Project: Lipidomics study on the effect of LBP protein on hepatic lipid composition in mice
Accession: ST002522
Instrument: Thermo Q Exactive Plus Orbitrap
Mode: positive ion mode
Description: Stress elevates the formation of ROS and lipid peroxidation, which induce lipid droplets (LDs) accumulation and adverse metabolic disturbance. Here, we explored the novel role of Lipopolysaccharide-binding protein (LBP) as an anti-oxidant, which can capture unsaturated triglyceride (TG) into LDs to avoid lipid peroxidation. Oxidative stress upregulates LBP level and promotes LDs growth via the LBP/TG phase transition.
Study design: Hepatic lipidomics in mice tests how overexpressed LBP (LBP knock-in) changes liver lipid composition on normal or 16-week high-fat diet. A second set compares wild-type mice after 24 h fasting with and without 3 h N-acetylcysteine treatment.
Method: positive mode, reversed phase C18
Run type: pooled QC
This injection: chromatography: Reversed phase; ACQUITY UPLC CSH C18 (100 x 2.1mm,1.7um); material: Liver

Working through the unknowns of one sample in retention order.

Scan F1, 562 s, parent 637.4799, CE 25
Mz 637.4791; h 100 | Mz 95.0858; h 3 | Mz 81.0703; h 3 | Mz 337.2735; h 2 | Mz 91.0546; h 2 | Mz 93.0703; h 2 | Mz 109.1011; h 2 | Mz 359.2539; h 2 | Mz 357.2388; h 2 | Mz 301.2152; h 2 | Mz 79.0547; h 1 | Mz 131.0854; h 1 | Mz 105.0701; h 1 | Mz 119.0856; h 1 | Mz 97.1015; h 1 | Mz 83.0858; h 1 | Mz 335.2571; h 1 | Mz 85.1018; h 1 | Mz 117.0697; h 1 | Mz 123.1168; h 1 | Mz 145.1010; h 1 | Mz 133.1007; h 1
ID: Likely formula C39H66O5 ([M+Na]+, ion C39H66NaO5+).
Annotated peaks: m/z 79.0547 C6H7+; m/z 81.0703 C6H9+; m/z 83.0858 C6H11+; m/z 85.1018 C6H13+; m/z 91.0546 C7H7+; m/z 93.0703 C7H9+; m/z 95.0858 C7H11+; m/z 97.1015 C7H13+; m/z 105.0701 C8H9+; m/z 109.1011 C8H13+; m/z 117.0697 C9H9+; m/z 119.0856 C9H11+; m/z 123.1168 C9H15+; m/z 131.0854 C10H11+; m/z 133.1007 C10H13+; m/z 145.1010 C11H13+; m/z 301.2152 C18H30NaO2+; m/z 335.2571 C19H36NaO3+; m/z 637.4791 C39H66NaO5+ precursor

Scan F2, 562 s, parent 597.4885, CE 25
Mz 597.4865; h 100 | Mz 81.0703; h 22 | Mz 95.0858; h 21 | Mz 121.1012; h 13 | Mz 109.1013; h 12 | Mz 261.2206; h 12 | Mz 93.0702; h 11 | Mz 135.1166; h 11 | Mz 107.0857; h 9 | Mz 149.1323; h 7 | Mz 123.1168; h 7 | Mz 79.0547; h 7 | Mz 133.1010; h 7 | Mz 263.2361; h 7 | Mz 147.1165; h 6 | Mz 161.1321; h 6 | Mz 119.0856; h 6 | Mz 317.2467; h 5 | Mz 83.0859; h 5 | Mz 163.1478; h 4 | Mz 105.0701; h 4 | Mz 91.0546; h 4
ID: Ion formula probably C39H65O4+.
Annotated peaks: m/z 79.0547 C6H7+; m/z 81.0703 C6H9+; m/z 83.0859 C6H11+; m/z 91.0546 C7H7+; m/z 93.0702 C7H9+; m/z 95.0858 C7H11+; m/z 105.0701 C8H9+; m/z 107.0857 C8H11+; m/z 109.1013 C8H13+; m/z 119.0856 C9H11+; m/z 121.1012 C9H13+; m/z 123.1168 C9H15+; m/z 133.1010 C10H13+; m/z 135.1166 C10H15+; m/z 147.1165 C11H15+; m/z 149.1323 C11H17+; m/z 161.1321 C12H17+; m/z 163.1478 C12H19+; m/z 597.4865 C39H65O4+ precursor

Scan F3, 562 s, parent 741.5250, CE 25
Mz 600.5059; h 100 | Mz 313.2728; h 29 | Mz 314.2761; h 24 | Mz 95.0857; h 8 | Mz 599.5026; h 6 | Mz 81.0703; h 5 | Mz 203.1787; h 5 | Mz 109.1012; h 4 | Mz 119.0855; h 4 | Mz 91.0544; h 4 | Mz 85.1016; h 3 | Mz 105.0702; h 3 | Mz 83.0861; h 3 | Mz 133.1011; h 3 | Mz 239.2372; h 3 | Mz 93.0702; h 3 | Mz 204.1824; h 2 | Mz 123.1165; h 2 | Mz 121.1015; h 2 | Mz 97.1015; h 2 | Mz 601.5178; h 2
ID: Ion formula C41H75NO8P+; adduct and structure open. The selected precursor is its M+1 isotope peak.

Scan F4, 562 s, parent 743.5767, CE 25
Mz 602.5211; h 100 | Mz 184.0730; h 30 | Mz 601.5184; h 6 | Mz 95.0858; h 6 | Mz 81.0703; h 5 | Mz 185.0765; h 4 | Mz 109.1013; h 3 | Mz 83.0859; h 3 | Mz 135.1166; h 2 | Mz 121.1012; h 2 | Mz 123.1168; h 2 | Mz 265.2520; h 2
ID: Probably PC O-34:3, C42H80NO7P, as [M+H]+. The selected precursor is its M+1 isotope peak. The spectrum may be mixed.

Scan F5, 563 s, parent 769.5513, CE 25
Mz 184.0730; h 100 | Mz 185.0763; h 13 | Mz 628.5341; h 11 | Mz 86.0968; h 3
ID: Ion formula probably C42H78N2O8P+. This scan alone may not settle the call. The spectrum may be mixed.
Annotated peaks: m/z 184.0730 C5H15NO4P+; m/z 628.5341 C40H70NO4+ loss of C2H8NO4P

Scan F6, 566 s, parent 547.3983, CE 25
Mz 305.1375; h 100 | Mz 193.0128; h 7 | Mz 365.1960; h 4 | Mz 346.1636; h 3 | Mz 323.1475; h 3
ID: Ion formula C33H55O6+; adduct and structure open. This scan alone may not settle the call.

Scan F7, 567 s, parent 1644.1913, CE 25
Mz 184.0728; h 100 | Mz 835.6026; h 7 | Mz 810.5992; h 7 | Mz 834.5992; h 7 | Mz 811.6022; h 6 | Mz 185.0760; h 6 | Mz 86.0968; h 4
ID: Ion formula probably C94H169N2O16P2+.
Annotated peaks: m/z 86.0968 C5H12N+; m/z 184.0728 C5H15NO4P+

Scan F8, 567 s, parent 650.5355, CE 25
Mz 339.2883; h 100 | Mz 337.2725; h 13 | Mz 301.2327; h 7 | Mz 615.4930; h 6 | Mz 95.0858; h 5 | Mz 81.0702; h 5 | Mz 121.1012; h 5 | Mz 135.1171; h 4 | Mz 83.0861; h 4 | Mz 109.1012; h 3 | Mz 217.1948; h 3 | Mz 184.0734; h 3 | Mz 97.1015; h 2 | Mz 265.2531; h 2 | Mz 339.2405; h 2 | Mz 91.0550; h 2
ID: Ion formula C39H72NO6+; adduct and structure open.

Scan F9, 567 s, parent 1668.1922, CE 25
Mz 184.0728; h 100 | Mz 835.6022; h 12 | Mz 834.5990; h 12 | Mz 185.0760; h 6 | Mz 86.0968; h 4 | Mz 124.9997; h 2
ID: [2M+H]+ of PC 40:6, C48H84NO8P. Another ion of the same compound would help confirm this.
Annotated peaks: m/z 86.0968 C5H12N+; m/z 184.0728 C5H15NO4P+

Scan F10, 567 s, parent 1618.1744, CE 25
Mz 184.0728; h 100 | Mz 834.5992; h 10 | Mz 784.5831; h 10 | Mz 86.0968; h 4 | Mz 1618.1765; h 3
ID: Ion formula probably C90H168N2NaO16P2+.
Annotated peaks: m/z 86.0968 C5H12N+; m/z 1618.1765 C90H168N2NaO16P2+ precursor

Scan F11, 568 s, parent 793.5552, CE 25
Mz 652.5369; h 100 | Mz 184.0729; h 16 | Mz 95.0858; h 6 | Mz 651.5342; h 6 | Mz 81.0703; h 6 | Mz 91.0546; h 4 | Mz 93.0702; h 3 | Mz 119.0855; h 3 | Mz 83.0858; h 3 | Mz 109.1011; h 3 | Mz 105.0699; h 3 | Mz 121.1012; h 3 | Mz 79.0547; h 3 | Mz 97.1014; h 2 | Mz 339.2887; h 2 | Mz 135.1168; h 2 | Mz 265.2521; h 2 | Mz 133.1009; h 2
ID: Ion formula C45H79NO8P+; adduct and structure open. Likely class: Glycerophospholipids. The selected precursor is its M+1 isotope peak.

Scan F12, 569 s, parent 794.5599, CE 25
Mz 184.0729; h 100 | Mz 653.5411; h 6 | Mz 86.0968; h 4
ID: Ion formula probably C45H79NO8P+. The selected precursor is its M+2 isotope peak. The spectrum may be mixed.

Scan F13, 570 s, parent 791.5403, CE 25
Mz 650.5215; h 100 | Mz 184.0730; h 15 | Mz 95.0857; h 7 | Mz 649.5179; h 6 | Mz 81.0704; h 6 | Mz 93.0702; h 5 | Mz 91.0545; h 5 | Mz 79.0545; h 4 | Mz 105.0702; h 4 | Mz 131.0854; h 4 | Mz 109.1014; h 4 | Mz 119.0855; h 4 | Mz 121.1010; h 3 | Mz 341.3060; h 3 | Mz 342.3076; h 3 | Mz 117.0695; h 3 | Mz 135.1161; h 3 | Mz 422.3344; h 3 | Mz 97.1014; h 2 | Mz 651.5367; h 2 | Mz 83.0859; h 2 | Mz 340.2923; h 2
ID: Ion formula C45H77NO8P+; adduct and structure open. The selected precursor is its M+1 isotope peak.

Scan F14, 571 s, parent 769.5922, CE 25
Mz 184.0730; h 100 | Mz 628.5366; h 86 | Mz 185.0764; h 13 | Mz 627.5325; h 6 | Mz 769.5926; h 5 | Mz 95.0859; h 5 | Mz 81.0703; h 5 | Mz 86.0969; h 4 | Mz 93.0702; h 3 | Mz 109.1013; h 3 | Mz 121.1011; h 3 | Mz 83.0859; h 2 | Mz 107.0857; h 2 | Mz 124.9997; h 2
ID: Probably LPC 36:4, C44H82NO7P, as [M+H]+. The selected precursor is its M+1 isotope peak. The spectrum may be mixed.

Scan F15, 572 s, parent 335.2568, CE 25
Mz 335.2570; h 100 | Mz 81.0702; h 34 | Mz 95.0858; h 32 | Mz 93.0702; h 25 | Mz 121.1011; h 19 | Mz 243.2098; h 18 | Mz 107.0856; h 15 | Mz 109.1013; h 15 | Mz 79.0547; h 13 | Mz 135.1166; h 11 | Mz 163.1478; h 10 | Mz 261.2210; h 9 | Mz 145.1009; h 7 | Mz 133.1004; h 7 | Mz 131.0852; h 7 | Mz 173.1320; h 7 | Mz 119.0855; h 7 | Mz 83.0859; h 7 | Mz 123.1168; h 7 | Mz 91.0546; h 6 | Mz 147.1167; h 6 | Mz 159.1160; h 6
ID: Tentatively the lipid MG 18:3 (C21H36O4, [M+H-H2O]+).
Annotated peaks: m/z 79.0547 C6H7+; m/z 81.0702 C6H9+; m/z 83.0859 C6H11+; m/z 91.0546 C7H7+; m/z 93.0702 C7H9+; m/z 95.0858 C7H11+; m/z 107.0856 C8H11+; m/z 109.1013 C8H13+; m/z 119.0855 C9H11+; m/z 121.1011 C9H13+; m/z 123.1168 C9H15+; m/z 131.0852 C10H11+; m/z 135.1166 C10H15+; m/z 145.1009 C11H13+ loss of C10H22O3; m/z 147.1167 C11H15+ loss of C10H20O3; m/z 163.1478 C12H19+ loss of C9H16O3; m/z 173.1320 C13H17+ loss of C8H18O3; m/z 261.2210 C18H29O+ loss of C3H6O2; m/z 335.2570 C21H35O3+ precursor

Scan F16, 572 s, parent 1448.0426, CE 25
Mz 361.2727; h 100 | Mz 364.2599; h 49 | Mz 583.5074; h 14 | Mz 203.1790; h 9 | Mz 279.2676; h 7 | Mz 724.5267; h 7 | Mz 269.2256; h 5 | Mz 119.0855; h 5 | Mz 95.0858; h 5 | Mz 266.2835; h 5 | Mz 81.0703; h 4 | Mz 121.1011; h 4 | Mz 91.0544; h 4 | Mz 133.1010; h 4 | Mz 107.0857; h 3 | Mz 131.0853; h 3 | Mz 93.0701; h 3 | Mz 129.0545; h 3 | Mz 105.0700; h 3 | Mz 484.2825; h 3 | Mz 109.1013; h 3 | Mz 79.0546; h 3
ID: Ion formula C82H149N2O14P2+; adduct and structure open. Another ion of the same compound would help confirm this.

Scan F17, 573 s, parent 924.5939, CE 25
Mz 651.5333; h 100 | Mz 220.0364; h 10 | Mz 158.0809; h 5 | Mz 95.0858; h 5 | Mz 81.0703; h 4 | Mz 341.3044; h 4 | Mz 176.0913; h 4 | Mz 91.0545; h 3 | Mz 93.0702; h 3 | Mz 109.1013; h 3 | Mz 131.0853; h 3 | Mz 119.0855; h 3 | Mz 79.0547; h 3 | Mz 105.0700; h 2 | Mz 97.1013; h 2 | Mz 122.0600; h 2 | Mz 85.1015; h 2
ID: Ion formula probably C50H87NO12P+.
Annotated peaks: m/z 95.0858 C7H11+; m/z 158.0809 C7H12NO3+

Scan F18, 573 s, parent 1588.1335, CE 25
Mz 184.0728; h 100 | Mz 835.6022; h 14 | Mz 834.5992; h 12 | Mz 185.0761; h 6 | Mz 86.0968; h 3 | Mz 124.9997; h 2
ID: Ion formula probably C90H161N2O16P2+.
Annotated peaks: m/z 184.0728 C5H15NO4P+

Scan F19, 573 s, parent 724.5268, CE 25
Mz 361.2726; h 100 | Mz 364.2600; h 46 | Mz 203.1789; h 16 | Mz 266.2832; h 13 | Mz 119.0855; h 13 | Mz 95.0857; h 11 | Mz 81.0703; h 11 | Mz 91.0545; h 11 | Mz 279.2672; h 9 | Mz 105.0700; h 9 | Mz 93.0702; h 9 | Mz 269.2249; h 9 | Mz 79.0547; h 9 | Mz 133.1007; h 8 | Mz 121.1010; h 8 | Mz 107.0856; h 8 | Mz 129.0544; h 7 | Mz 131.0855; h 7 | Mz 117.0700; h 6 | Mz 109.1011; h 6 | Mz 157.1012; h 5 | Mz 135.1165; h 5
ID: Ion formula C41H75NO7P+; adduct and structure open.

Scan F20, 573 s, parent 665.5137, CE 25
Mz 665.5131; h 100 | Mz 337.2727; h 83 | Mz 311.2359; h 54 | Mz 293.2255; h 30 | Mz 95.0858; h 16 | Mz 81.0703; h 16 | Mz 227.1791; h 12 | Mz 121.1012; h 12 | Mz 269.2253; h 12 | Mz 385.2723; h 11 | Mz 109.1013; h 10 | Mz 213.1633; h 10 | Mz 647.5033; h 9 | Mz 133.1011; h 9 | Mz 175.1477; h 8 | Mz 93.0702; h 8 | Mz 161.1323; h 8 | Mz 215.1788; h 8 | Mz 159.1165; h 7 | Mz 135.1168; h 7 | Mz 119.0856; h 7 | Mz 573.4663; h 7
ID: Ion formula C43H69O5+; adduct and structure open.

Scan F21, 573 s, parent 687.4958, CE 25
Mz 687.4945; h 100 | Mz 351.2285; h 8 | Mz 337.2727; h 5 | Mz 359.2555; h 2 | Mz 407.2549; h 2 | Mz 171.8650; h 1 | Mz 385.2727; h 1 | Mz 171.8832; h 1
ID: Ion formula probably C43H68NaO5+. Likely class: Glycerolipids.
Annotated peaks: m/z 337.2727 C19H38NaO3+; m/z 359.2555 C21H36NaO3+; m/z 385.2727 C23H38NaO3+; m/z 407.2549 C25H36NaO3+; m/z 687.4945 C43H68NaO5+ precursor

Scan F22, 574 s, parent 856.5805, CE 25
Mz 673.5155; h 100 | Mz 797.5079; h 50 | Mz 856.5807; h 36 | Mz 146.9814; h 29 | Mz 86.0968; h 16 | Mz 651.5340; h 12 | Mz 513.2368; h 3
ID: Tentatively the lipid PC 40:6 (C48H84NO8P, [M+Na]+).
Annotated peaks: m/z 86.0968 C5H12N+; m/z 146.9814 C2H5NaO4P+; m/z 797.5079 C45H75NaO8P+ loss of C3H9N; m/z 856.5807 C48H84NNaO8P+ precursor
